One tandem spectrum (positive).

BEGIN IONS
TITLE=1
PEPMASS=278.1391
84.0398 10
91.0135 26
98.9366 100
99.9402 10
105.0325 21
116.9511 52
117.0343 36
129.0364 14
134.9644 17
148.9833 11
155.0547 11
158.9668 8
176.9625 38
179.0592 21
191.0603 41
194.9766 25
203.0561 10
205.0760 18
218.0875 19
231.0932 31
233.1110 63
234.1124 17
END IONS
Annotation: Best ion formula, uncertain: C15H20NO4+. This spectrum alone may not be enough to confirm it. Some main peaks are unassigned, so the spectrum may be mixed. Observed at 3.0 min.

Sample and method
Organism: Paenibacillus
Instrument: impact HD
Study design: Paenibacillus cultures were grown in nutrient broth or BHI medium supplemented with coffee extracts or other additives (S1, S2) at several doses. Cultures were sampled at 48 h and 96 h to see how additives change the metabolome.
Material: bacterial culture extract
Time: 96 h
Medium: BHI
Title: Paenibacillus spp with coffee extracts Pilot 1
